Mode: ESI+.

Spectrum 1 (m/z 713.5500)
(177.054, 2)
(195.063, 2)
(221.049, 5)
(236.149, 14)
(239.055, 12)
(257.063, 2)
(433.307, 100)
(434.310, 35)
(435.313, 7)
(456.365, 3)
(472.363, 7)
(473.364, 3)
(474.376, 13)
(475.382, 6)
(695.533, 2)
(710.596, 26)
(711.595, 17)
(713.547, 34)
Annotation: Tentative composition C46H74NaO4+. Confidence 0.63. RT 593 s.
Structure candidates for C46H74O4 [M+Na]+, most likely first: 30% CCCCCC=CCC=CCCCCCCCC(=O)OC1CCC2(C)C3CCC4(C)C(C(C)C=CC(C)C(C)C)CCC4C34C=CC2(C1)OO4; 6% Erinarol B, CCCCCC=CCC=CCCCCCCCC(=O)OC1C2=C3CCC(C(C)C=CC(C)C(C)C)C3(C)CCC2C2(C)CCC(O)CC23OC13; 3% CCCCCC=CCC=CCCCCCCCC(=O)OC1CCC2(C)C3CCC4(C)C(CCC4C(C)C=CC(C)C(C)C)C3=CC(=O)C2(O)C1 (in silico); 61% other
Peak assignments: 713.547 C46H74NaO4+ precursor; 475.382 C30H51O4+; 474.376 C30H50O4+•; 433.307 C28H42NaO2+

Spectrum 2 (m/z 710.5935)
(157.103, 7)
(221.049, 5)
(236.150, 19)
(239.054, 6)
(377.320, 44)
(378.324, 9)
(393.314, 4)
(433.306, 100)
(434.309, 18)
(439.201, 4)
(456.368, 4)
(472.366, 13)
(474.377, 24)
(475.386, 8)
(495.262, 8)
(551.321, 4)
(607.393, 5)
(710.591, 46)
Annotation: Tentative composition C42H80NO7+. Confidence 0.57. RT 599 s.
Peak assignments: 710.591 C42H80NO7+ precursor; 472.366 C26H50NO6+; 456.368 C26H50NO5+; 377.320 C28H41+; 236.150 C10H22NO5+; 157.103 C12H13+

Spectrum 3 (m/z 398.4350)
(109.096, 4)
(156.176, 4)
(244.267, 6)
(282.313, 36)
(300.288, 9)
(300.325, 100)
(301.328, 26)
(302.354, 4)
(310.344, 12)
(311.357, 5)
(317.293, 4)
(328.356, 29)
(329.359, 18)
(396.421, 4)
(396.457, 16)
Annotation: Tentative composition C26H56NO+. This scan alone may not settle the call. RT 600 s.

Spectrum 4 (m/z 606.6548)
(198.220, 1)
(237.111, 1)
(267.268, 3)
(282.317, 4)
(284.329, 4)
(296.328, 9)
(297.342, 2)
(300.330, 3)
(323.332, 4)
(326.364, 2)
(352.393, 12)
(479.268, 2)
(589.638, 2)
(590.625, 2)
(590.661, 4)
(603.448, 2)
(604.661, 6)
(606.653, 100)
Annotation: Likely siloxane background ion. This scan alone may not settle the call. Confidence 0.92. RT 593 s.

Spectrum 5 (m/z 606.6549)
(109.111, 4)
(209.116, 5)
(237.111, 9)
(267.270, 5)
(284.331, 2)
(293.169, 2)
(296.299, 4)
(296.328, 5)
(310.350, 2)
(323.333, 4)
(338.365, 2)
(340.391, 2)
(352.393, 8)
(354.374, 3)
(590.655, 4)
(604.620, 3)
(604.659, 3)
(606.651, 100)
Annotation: Likely siloxane background ion. This scan alone may not settle the call. Confidence 0.93. RT 599 s.

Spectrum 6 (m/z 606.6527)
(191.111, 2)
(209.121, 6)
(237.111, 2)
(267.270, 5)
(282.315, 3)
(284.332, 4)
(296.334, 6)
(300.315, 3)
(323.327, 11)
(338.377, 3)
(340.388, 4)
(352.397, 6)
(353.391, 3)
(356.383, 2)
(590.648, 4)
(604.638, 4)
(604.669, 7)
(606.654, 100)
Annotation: Likely siloxane background ion. This scan alone may not settle the call. Confidence 0.93. RT 600 s.

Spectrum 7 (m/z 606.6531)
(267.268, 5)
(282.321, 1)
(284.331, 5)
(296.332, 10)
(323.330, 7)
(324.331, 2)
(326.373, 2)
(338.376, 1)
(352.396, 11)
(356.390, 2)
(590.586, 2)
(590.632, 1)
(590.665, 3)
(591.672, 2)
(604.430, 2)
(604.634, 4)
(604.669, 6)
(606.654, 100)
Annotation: Likely siloxane background ion. This scan alone may not settle the call. Confidence 0.92. RT 592 s.

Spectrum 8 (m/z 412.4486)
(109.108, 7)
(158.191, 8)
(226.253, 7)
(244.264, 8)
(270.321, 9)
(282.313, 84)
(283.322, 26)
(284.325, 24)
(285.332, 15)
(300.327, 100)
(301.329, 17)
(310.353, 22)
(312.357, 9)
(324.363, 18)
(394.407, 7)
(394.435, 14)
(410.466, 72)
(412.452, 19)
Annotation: Tentative composition C27H58NO+. This scan alone may not settle the call. Some main peaks are unassigned, so the spectrum may be mixed. RT 600 s.

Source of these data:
Mass spectrometer: impact
Study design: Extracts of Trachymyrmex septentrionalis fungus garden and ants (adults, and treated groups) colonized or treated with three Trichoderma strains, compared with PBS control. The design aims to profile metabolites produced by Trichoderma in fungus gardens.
Run type: blank
Data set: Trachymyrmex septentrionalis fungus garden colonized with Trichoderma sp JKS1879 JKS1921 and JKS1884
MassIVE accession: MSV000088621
